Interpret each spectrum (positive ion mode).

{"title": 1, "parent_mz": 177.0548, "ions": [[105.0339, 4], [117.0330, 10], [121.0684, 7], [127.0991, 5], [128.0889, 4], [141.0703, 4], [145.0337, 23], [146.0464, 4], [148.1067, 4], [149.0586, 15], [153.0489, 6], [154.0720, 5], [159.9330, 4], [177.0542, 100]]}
C10H9O3+; most likely C10H8O3 as [M+H]+. No structure assigned. Observed at 3.1 min.

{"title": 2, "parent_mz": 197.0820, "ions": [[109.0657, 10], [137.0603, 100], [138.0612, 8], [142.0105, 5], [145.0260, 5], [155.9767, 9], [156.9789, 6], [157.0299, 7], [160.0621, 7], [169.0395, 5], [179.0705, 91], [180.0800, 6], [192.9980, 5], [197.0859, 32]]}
C10H13O4+; most likely C10H12O4 as [M+H]+. No structure assigned. A better scan would help confirm this. Confidence 0.84. Observed at 2.0 min.
Ranked candidates for C10H12O4 [M+H]+: 0.12 Xanthoxylin, COc1cc(O)c(C(C)=O)c(OC)c1; 0.05 4-acetyl-3,5-dihydroxy-6,6-dimethylcyclohexa-2,4-dien-1-one, CC(=O)C1=C(O)C(C)(C)C(=O)C=C1O; 0.04 2-acetyl-2,3,4,5-tetrahydrooxonine-6,9-dione, CC(=O)C1CCCC(=O)C=CC(=O)O1; 0.79 none of these
Assigned peaks: 109.0657: C7H9O+ loss of C3H4O3; 137.0603: C8H9O2+ loss of C2H4O2; 179.0705: C10H11O3+ loss of H2O

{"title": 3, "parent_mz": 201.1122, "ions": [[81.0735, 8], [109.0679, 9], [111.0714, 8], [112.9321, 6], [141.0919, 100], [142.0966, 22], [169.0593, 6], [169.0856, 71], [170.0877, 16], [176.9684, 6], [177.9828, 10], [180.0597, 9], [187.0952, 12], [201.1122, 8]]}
C10H17O4+; most likely C10H16O4 as [M+H]+. No structure assigned. A better scan would help confirm this. Confidence 0.81. Observed at 4.5 min.
Ranked candidates for C10H16O4 [M+H]+: 0.13 dimethyl cyclohexanedicarboxylate, COC(=O)C1CCC(C(=O)OC)CC1; 0.05 dimethyl cyclohexane-1,1-dicarboxylate, COC(=O)C1(C(=O)OC)CCCCC1; 0.82 none of these
Assigned peaks: 141.0919: C8H13O2+ loss of C2H4O2; 169.0856: C9H13O3+ loss of CH4O; 187.0952: C9H15O4+ loss of CH2; 201.1122: C10H17O4+ (precursor)

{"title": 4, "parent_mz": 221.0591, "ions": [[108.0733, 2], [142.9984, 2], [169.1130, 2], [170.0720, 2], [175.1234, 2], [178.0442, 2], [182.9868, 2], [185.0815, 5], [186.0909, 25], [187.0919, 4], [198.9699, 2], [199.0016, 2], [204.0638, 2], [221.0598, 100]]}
Tentative composition C10H10ClN4+. Confidence 0.57. Observed at 1.3 min.
Assigned peaks: 170.0720: C10H8N3+ loss of H2ClN; 185.0815: C10H9N4+ loss of HCl; 221.0598: C10H10ClN4+ (precursor)

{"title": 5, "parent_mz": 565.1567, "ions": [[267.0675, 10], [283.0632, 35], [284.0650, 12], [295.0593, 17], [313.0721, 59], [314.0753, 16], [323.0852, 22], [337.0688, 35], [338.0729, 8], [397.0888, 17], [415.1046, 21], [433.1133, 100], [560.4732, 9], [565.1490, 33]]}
Tentatively O=c1cc(-c2ccc(O)cc2)oc2c(C3OC(CO)C(O)C(O)C3OC3OC(CO)C(O)C3O)c(O)cc(O)c12 or a related isomer (C26H28O14, [M+H]+). Confidence 0.52. Observed at 2.2 min.
Ranked candidates for C26H28O14 [M+H]+: 0.10 Isovitexin 2''-O-arabinoside, O=c1cc(-c2ccc(O)cc2)oc2cc(O)c(C3OC(CO)C(O)C(O)C3OC3OCC(O)C(O)C3O)c(O)c12; 0.06 O=c1cc(-c2ccc(O)cc2)oc2c(C3OC(CO)C(O)C(O)C3OC3OCC(O)C(O)C3O)c(O)cc(O)c12; 0.04 O=c1cc(-c2ccc(O)cc2)oc2c(C3OC(CO)C(O)C(O)C3OC3OC(CO)C(O)C3O)c(O)cc(O)c12; 0.80 none of these
Assigned peaks: 283.0632: C9H15O10+; 295.0593: C17H11O5+; 313.0721: C17H13O6+; 337.0688: C19H13O6+; 397.0888: C21H17O8+; 433.1133: C21H21O10+; 565.1490: C26H29O14+ (precursor)

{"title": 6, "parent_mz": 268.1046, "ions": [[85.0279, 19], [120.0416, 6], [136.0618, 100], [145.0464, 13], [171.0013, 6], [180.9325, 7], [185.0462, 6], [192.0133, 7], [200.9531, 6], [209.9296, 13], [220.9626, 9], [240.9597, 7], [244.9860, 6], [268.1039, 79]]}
Tentative composition C10H14N5O4+. Confidence 0.68. Observed at 0.5 min.
Ranked candidates for C10H13N5O4 [M+H]+: 0.26 Adenosine, Nc1ncnc2c1ncn2C1OC(CO)C(O)C1O; 0.04 2-(hydroxymethyl)-5-(2-imino-1H-purin-9-yl)oxolane-3,4-diol, N=c1nc2c(c[nH]1)ncn2C1OC(CO)C(O)C1O; 0.70 none of these
Assigned peaks: 85.0279: C4H5O2+; 136.0618: C5H6N5+; 185.0462: C9H5N4O+ loss of CH9NO3; 268.1039: C10H14N5O4+ (precursor)

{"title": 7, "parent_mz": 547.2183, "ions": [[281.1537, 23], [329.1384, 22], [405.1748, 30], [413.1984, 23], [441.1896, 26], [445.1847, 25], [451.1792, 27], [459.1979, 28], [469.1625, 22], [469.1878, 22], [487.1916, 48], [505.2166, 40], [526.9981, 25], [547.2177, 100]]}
Tentative composition C28H35O11+. Observed at 4.0 min.

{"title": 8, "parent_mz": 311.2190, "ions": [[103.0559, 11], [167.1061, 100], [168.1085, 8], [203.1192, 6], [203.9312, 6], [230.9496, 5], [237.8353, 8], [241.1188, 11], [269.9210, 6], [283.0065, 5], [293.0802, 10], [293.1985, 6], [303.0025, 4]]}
Tentative composition C16H32NaO4+. A better scan would help confirm this. Confidence 0.83. Observed at 2.2 min.
Assigned peaks: 167.1061: C10H15O2+

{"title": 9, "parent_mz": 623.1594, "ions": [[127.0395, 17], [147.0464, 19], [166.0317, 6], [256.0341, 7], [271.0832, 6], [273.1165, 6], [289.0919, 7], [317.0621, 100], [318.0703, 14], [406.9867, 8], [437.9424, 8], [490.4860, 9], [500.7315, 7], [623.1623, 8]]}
C28H31O16+; most likely C28H30O16 as [M+H]+. No structure assigned. Confidence 0.76. Observed at 3.0 min.
Assigned peaks: 127.0395: C6H7O3+; 273.1165: C9H21O9+; 289.0919: C12H17O8+; 317.0621: C16H13O7+; 623.1623: C28H31O16+ (precursor)

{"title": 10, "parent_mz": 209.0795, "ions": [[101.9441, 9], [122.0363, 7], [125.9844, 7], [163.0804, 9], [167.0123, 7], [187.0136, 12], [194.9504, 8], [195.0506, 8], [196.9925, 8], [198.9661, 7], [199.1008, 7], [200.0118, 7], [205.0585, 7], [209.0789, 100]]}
Tentative composition C9H14NaO4+. Another ion of the same compound would help confirm this. Observed at 2.6 min.

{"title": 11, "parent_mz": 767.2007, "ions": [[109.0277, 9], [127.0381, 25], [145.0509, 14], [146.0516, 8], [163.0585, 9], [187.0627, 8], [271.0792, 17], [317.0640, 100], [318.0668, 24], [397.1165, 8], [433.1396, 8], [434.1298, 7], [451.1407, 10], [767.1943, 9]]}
C34H39O20+; most likely C34H38O20 as [M+H]+. No structure assigned. Confidence 0.81. Observed at 3.3 min.
Ranked candidates for C34H38O20 [M+H]+: 0.11 COc1cc(-c2oc3cc(O)cc(O)c3c(=O)c2OC2OC(COC(=O)CC(C)(O)CC(=O)O)C(O)C(O)C2OC2OC(C)C(=O)C(O)C2O)ccc1O (in silico); 0.89 none of these
Assigned peaks: 109.0277: C6H5O2+; 127.0381: C6H7O3+; 163.0585: C6H11O5+; 271.0792: C12H15O7+; 317.0640: C16H13O7+; 397.1165: C11H25O15+; 767.1943: C34H39O20+ (precursor)

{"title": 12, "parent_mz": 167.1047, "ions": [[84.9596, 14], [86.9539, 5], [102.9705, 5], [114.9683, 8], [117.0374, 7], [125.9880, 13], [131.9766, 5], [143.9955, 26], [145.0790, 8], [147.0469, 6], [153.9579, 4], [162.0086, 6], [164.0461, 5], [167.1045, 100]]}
Tentative composition C6H11N6+. A better scan would help confirm this. Observed at 2.2 min.

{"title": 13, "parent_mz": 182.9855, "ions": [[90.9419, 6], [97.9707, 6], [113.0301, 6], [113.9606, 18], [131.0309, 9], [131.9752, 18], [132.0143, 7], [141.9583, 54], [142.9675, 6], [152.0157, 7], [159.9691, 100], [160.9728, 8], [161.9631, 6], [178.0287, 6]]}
Reads as inorganic or metal-containing ion. Confidence 0.80. Observed at 0.5 min.

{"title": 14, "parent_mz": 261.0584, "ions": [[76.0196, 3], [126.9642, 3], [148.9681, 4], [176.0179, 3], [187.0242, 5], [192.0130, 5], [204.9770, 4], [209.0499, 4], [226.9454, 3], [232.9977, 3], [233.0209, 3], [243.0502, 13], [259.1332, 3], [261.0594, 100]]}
Tentative composition C8H14NaO8+. A better scan would help confirm this. Observed at 0.3 min.

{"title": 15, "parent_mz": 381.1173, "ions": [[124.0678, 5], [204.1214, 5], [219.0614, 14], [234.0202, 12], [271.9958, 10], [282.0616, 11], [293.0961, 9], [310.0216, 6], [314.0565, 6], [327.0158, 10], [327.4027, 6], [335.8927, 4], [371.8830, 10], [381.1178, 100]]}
Tentative composition C16H22NaO9+. A better scan would help confirm this. Observed at 2.0 min.

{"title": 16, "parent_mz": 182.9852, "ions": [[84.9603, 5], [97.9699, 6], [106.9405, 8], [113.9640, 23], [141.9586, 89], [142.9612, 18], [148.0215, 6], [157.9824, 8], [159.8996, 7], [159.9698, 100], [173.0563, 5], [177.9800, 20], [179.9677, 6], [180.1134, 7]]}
Reads as inorganic or metal-containing ion. Confidence 0.80. Observed at 0.9 min.

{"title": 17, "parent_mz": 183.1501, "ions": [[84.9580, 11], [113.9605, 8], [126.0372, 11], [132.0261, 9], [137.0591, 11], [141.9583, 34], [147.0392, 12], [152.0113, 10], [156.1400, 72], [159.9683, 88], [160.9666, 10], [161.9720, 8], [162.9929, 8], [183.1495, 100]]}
Ion formula C10H19N2O+; adduct and structure open. A better scan would help confirm this. Some main peaks are unassigned, so the spectrum may be mixed. Observed at 3.0 min.

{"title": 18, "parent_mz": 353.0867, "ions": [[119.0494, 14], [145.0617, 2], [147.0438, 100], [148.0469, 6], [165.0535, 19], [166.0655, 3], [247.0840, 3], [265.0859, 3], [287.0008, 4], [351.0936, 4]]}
Tentative composition C16H17O9+. Confidence 0.64. Observed at 2.9 min.
Assigned peaks: 119.0494: C8H7O+; 147.0438: C9H7O2+; 165.0535: C9H9O3+

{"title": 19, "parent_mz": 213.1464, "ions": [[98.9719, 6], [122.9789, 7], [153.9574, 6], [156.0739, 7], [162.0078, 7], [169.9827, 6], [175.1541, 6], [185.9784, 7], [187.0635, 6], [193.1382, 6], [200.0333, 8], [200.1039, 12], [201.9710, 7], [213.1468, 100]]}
Tentative composition C12H21O3+. A better scan would help confirm this. Observed at 3.8 min.

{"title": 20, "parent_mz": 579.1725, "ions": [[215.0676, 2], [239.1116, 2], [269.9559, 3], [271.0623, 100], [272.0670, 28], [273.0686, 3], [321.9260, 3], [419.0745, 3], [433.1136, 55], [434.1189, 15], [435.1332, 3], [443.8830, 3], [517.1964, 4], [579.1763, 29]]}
Ion formula C27H31O14+; adduct and structure open. A better scan would help confirm this. Observed at 2.7 min.

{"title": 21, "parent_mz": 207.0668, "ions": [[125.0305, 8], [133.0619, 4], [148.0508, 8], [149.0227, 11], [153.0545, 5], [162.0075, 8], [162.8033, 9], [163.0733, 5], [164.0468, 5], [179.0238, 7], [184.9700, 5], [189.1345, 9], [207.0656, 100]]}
Ion formula C11H11O4+; adduct and structure open. A better scan would help confirm this. Observed at 4.2 min.

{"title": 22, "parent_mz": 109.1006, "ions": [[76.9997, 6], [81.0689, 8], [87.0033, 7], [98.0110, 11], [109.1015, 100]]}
Tentative composition C8H13+. A better scan would help confirm this. Observed at 2.2 min.

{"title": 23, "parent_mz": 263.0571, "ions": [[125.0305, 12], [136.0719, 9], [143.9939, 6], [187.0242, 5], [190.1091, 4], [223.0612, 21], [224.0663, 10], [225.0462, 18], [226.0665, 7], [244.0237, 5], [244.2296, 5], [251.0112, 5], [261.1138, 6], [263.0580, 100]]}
Reads as siloxane background ion. A better scan would help confirm this. Confidence 0.93. Observed at 4.8 min.

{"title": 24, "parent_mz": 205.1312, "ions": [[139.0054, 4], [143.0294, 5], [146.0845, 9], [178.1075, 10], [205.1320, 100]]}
Tentative composition C10H18N2NaO+. A better scan would help confirm this. Observed at 2.9 min.

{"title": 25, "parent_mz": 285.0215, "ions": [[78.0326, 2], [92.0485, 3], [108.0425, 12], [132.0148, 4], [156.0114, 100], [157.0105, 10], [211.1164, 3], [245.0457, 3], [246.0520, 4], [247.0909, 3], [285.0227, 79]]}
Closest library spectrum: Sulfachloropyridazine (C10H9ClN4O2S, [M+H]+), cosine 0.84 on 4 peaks; too weak to name it. Observed at 2.3 min.

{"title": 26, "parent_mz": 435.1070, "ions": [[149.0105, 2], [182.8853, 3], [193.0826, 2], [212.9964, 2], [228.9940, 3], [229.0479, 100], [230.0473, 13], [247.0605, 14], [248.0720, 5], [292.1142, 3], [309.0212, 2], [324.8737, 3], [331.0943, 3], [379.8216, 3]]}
Tentative composition C22H20NaO8+. A better scan would help confirm this. Confidence 0.75. Observed at 4.2 min.
Assigned peaks: 247.0605: C13H11O5+

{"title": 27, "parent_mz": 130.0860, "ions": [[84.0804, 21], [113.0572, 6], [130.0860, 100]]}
C6H12NO2+; most likely C6H11NO2 as [M+H]+. No structure assigned. Likely class: Carboxylic acids and derivatives. A better scan would help confirm this. Confidence 0.74. Observed at 0.3 min.
Ranked candidates for C6H11NO2 [M+H]+: 0.33 cycloleucine, NC1(C(=O)O)CCCC1; 0.03 4-imino-2-methylpentanoic acid, CC(=N)CC(C)C(=O)O; 0.64 none of these
Assigned peaks: 84.0804: C5H10N+ loss of CH2O2; 130.0860: C6H12NO2+ (precursor)

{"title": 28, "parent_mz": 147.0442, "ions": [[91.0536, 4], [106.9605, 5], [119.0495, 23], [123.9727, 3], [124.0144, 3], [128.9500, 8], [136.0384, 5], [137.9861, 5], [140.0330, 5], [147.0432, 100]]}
Ion formula C9H7O2+; adduct and structure open. Observed at 2.9 min.

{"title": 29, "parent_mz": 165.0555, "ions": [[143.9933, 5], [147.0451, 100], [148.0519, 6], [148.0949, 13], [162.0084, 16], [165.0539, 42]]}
Tentative composition C9H9O3+. A better scan would help confirm this. Observed at 2.9 min.

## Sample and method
Source: Citrus medica
Mass spectrometer: maXis 4G
Extract: ethanol
Strain: Citron
Material: leaf
Study: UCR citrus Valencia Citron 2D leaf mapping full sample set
